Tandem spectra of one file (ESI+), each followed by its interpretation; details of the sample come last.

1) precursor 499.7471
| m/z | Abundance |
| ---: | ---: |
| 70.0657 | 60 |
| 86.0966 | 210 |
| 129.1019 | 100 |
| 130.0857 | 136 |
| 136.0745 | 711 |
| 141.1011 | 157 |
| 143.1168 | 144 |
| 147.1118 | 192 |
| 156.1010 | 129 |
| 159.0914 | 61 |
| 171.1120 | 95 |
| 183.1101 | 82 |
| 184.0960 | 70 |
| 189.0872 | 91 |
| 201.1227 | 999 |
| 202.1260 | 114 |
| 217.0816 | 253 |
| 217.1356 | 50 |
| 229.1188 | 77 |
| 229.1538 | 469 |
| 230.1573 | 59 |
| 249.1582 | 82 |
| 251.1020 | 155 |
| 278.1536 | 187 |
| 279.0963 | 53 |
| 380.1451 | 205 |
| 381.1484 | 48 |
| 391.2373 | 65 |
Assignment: Small ions: 159.0914 C10H11N2+, 147.1118 C6H15N2O2+, 130.0857 C6H12NO2+, 129.1019 C6H13N2O+, 86.0966 C5H12N+. Often a marker: 86.0966 (leucine or isoleucine immonium); isomers are possible. Eluted at 3.6 min.

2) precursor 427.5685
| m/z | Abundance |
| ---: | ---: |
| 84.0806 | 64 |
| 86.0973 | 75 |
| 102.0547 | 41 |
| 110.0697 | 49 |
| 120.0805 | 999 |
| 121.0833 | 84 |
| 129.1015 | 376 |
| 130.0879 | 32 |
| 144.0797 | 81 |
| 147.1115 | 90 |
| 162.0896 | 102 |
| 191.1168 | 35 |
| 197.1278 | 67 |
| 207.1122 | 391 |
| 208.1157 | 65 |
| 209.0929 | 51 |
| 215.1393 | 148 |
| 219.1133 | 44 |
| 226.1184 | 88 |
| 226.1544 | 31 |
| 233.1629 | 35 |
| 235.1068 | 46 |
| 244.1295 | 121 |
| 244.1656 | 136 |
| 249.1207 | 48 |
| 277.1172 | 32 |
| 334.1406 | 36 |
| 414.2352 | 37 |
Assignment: Small ions: 144.0797 C10H10N+, 84.0806 C5H10N+. Eluted at 3.5 min.

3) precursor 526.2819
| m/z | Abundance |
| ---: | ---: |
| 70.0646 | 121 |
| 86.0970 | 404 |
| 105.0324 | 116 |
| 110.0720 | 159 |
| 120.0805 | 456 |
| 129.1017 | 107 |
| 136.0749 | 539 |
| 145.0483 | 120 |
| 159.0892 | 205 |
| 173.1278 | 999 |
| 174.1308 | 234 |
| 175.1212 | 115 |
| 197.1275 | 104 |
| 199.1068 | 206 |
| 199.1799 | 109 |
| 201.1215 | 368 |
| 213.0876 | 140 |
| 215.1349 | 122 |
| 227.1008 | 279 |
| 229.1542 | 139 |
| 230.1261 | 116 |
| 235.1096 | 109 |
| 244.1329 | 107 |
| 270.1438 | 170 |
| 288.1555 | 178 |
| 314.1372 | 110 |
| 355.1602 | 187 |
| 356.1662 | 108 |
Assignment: Small ions: 129.1017 C6H13N2O+, 70.0646 C4H8N+. Eluted at 3.6 min.

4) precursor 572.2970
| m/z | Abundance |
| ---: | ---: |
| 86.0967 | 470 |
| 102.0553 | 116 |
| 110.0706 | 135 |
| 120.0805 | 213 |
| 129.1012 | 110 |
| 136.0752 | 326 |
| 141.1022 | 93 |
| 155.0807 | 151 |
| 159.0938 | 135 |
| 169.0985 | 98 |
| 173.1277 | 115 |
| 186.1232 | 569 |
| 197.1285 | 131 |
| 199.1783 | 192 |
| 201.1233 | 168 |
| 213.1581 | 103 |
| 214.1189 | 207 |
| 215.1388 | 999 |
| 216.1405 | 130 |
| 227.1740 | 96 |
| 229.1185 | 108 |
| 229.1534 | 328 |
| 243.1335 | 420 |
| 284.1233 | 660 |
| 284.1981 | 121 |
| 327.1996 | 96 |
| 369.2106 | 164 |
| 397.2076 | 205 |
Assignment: Small ions: 141.1022 C7H13N2O+, 136.0752 C8H10NO+, 110.0706 C5H8N3+, 102.0553 C4H8NO2+, 86.0967 C5H12N+. Often a marker: 136.0752 (tyrosine immonium), 86.0967 (leucine or isoleucine immonium); isomers are possible. Candidate ion formulas, none certain: C30H42N3O8+, score 0.16. Eluted at 3.6 min.

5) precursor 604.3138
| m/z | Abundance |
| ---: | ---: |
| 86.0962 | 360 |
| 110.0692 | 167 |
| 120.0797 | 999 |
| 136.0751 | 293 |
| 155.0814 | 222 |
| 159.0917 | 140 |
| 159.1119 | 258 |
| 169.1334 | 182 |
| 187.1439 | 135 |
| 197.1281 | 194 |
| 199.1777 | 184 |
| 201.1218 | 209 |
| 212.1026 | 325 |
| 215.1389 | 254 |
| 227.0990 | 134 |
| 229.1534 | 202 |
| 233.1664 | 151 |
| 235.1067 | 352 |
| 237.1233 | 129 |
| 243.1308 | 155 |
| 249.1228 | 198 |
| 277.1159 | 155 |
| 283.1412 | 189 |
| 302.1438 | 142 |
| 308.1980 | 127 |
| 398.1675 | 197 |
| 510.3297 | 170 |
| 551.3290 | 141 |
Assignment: Small ions: 169.1334 C9H17N2O+, 159.0917 C10H11N2+, 155.0814 C7H11N2O2+, 136.0751 C8H10NO+, 86.0962 C5H12N+. Often a marker: 136.0751 (tyrosine immonium), 86.0962 (leucine or isoleucine immonium); isomers are possible. Eluted at 3.5 min.

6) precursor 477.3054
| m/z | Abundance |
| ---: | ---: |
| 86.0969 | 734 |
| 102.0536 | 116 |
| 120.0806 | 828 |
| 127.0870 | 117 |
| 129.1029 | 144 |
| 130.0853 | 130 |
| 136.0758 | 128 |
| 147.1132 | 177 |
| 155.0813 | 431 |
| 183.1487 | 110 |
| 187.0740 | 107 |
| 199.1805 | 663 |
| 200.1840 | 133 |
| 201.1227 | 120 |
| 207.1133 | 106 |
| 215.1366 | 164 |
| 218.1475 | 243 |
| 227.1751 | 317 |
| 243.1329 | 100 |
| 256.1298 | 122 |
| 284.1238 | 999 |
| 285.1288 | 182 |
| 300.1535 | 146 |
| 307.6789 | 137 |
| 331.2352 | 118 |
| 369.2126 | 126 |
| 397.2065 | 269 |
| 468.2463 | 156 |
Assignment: Small ions: 155.0813 C7H11N2O2+, 136.0758 C8H10NO+, 86.0969 C5H12N+. Often a marker: 86.0969 (leucine or isoleucine immonium); isomers are possible. Candidate ion formulas, none certain: C25H41N4O5+, score 0.16. Eluted at 3.6 min.

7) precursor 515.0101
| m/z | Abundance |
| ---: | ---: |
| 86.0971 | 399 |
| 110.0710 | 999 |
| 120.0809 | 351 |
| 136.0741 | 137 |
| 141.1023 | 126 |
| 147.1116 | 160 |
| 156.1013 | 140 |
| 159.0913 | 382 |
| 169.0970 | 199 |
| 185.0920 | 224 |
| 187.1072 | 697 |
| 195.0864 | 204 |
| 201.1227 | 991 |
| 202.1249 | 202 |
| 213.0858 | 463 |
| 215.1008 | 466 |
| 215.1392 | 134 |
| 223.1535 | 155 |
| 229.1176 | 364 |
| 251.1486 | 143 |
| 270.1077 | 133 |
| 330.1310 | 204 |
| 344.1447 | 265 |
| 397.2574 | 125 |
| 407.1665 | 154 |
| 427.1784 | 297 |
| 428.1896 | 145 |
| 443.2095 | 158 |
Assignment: Small ions: 169.0970 C8H13N2O2+, 159.0913 C10H11N2+, 156.1013 C8H14NO2+, 147.1116 C6H15N2O2+, 110.0710 C5H8N3+. Often a marker: 159.0913 (tryptophan immonium), 110.0710 (histidine immonium); isomers are possible. Eluted at 3.6 min.

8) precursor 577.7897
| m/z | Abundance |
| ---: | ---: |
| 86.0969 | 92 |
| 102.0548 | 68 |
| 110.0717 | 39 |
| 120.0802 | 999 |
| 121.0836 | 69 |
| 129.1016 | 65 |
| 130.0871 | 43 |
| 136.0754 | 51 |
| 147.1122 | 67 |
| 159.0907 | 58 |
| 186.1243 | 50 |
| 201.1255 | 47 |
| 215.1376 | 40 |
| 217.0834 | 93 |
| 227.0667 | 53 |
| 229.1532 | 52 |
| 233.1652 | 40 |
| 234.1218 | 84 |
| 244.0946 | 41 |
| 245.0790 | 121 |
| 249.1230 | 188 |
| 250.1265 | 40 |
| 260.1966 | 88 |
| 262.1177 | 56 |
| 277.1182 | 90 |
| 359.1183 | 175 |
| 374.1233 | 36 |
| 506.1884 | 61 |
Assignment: Small ions: 159.0907 C10H11N2+, 147.1122 C6H15N2O2+, 129.1016 C6H13N2O+, 102.0548 C4H8NO2+, 86.0969 C5H12N+. Eluted at 3.5 min.

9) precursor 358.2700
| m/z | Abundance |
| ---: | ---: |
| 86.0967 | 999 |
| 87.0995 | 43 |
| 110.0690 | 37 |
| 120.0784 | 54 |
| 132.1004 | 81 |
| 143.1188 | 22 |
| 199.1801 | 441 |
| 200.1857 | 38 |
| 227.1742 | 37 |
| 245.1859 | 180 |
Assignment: Ion C18H36N3O4+, likely [M+H]+ of C18H35N3O4; structure open. (p = 0.98). Eluted at 3.6 min.
Candidates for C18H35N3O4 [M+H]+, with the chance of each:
Leu-leu-leu, CC(C)CC(N)C(=O)NC(CC(C)C)C(=O)NC(CC(C)C)C(=O)O 0.15
Ile-Ile-Ile, CCC(C)C(N)C(=O)NC(C(=O)NC(C(=O)O)C(C)CC)C(C)CC 0.04
something else 0.81

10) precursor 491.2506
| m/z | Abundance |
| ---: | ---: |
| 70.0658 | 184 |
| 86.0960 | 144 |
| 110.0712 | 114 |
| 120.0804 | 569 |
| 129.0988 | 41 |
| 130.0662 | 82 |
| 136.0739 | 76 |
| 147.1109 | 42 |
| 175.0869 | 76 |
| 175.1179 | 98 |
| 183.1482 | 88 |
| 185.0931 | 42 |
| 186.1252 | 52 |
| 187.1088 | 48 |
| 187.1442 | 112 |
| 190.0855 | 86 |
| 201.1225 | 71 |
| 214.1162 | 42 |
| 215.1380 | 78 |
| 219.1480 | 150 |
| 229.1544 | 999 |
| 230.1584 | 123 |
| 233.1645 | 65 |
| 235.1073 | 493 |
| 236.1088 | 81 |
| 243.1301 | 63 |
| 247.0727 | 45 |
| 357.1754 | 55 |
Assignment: Ion C24H35N4O7+, likely [M+H]+ of C24H34N4O7; structure open. (p = 0.85). Eluted at 3.6 min.
Candidates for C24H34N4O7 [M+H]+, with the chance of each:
CCC(C)C(NC(=O)C1CCCN1C(=O)C(Cc1ccccc1)NC(=O)C(N)CC(=O)O)C(=O)O (in silico) 0.15
CC(C)CC(NC(=O)C1CCCN1C(=O)C(Cc1ccccc1)NC(=O)C(N)CC(=O)O)C(=O)O (in silico) 0.06
something else 0.79

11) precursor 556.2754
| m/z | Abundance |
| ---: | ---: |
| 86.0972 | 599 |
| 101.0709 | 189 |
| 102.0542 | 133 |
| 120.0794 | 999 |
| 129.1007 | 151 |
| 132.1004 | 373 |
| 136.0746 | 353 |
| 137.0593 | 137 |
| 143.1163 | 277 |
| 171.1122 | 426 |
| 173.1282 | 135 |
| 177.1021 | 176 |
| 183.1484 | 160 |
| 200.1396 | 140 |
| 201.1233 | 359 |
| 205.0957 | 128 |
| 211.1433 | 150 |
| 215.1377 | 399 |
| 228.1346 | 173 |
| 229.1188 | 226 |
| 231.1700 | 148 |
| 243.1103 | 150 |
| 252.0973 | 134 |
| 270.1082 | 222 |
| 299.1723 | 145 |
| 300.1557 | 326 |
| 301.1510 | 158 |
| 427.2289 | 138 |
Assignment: Small ions: 173.1282 C8H17N2O2+, 171.1122 C8H15N2O2+, 102.0542 C4H8NO2+, 101.0709 C4H9N2O+. Eluted at 3.7 min.

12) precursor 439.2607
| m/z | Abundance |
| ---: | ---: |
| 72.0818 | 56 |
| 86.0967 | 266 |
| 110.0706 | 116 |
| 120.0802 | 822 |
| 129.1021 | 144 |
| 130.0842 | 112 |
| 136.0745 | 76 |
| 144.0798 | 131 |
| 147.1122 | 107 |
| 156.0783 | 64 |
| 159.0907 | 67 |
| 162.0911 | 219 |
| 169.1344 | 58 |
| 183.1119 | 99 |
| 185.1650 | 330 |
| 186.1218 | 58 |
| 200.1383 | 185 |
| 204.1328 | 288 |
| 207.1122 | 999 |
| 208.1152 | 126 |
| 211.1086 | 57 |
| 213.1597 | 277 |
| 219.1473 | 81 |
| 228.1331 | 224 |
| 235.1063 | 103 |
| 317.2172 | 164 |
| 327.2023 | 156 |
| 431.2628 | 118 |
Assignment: Small ions: 147.1122 C6H15N2O2+, 144.0798 C10H10N+, 129.1021 C6H13N2O+, 110.0706 C5H8N3+, 86.0967 C5H12N+. Often a marker: 86.0967 (leucine or isoleucine immonium); isomers are possible. Eluted at 3.5 min.

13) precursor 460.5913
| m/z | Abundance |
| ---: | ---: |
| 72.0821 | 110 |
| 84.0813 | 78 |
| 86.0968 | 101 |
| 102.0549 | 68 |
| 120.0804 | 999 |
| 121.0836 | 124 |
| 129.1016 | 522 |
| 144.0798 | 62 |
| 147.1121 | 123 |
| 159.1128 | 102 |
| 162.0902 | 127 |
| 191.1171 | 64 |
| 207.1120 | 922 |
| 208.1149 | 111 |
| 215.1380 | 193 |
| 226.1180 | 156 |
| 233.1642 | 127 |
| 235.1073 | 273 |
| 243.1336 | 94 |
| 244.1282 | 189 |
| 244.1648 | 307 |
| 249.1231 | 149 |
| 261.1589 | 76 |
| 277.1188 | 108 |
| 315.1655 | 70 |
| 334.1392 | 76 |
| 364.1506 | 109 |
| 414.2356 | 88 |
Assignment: Small ions: 159.1128 C7H15N2O2+, 147.1121 C6H15N2O2+, 129.1016 C6H13N2O+, 102.0549 C4H8NO2+, 86.0968 C5H12N+. Eluted at 3.7 min.

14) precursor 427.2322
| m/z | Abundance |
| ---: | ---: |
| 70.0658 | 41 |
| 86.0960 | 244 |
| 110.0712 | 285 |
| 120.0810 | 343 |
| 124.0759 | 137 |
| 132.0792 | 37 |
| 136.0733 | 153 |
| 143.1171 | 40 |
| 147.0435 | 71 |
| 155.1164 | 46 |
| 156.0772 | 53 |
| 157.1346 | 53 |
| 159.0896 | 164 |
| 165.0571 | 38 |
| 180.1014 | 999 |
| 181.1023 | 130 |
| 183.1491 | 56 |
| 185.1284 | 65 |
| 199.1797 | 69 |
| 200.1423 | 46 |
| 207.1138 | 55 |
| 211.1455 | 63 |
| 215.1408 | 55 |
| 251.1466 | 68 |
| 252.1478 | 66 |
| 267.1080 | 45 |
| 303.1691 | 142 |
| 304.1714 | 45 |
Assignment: Small ions: 124.0759 C7H10NO+, 86.0960 C5H12N+. Often a marker: 86.0960 (leucine or isoleucine immonium); isomers are possible. Eluted at 3.5 min.

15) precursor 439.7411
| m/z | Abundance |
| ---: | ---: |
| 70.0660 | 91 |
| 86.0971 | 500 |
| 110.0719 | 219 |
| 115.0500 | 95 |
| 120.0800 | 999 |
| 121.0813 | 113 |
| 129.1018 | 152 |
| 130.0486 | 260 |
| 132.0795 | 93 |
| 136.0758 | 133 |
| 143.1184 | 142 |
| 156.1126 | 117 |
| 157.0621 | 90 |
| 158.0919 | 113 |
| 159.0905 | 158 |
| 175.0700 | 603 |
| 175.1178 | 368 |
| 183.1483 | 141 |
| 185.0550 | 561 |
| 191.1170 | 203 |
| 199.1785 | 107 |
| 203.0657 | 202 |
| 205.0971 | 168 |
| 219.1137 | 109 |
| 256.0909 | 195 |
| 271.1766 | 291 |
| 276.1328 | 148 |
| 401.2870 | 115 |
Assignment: Small ions: 159.0905 C10H11N2+, 158.0919 C6H12N3O2+, 156.1126 C7H14N3O+, 136.0758 C8H10NO+, 129.1018 C6H13N2O+. Often a marker: 159.0905 (tryptophan immonium); isomers are possible. Eluted at 3.5 min.

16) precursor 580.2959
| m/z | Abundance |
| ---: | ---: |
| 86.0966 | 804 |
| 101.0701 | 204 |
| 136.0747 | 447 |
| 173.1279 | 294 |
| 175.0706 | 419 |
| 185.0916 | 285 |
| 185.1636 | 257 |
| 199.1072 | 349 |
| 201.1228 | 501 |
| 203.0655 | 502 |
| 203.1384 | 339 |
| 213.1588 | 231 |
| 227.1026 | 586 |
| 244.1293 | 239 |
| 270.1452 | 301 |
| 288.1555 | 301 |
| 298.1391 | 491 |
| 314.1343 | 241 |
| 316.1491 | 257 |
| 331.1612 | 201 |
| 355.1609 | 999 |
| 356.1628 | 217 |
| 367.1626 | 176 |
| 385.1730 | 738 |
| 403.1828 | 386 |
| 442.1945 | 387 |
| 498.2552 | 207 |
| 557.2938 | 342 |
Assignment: Small ions: 173.1279 C8H17N2O2+, 101.0701 C4H9N2O+, 86.0966 C5H12N+. Often a marker: 86.0966 (leucine or isoleucine immonium); isomers are possible. Eluted at 3.5 min.

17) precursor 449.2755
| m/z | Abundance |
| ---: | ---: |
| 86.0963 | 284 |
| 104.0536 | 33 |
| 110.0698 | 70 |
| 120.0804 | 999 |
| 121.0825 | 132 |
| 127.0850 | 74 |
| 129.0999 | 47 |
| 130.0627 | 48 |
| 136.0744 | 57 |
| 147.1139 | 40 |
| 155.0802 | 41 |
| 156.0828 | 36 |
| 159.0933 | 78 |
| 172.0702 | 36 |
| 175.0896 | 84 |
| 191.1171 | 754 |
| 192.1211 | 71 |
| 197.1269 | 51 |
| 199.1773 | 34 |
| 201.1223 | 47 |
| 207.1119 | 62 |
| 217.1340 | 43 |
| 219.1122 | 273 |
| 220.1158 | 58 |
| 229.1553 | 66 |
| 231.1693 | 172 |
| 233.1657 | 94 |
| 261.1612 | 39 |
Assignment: Ion C23H37N4O5+, likely [M+H]+ of C23H36N4O5; structure open. (p = 0.89). Eluted at 3.6 min.

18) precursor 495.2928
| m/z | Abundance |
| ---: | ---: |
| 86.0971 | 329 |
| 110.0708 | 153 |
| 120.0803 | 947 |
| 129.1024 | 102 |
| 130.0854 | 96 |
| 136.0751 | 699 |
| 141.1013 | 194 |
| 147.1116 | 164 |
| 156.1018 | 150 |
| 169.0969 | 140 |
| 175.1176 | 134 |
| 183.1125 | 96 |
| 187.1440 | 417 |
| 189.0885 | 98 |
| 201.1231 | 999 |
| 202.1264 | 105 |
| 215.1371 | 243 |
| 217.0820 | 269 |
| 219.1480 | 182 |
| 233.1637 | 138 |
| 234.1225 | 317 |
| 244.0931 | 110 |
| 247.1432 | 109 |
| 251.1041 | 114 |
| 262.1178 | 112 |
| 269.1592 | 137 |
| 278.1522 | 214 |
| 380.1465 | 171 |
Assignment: Small ions: 169.0969 C8H13N2O2+, 156.1018 C8H14NO2+, 136.0751 C8H10NO+, 129.1024 C6H13N2O+, 110.0708 C5H8N3+. Often a marker: 136.0751 (tyrosine immonium), 110.0708 (histidine immonium); isomers are possible. Eluted at 3.6 min.

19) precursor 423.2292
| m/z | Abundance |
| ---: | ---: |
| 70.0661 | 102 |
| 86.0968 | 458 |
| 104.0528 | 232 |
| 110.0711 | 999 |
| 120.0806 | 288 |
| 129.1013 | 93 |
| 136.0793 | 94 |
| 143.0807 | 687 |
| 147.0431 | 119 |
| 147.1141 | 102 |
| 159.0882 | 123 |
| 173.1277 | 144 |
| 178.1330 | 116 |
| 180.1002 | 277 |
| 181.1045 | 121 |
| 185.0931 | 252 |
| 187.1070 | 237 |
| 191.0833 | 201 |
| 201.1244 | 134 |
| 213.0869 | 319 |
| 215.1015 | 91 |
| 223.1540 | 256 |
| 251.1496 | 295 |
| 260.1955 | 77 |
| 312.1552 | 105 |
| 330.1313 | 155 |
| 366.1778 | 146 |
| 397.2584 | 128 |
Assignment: Small ions: 143.0807 C6H11N2O2+, 110.0711 C5H8N3+, 86.0968 C5H12N+. Often a marker: 110.0711 (histidine immonium), 86.0968 (leucine or isoleucine immonium); isomers are possible. Eluted at 3.5 min.

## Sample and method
Sample origin: Mus musculus
Acquired on: impact
Study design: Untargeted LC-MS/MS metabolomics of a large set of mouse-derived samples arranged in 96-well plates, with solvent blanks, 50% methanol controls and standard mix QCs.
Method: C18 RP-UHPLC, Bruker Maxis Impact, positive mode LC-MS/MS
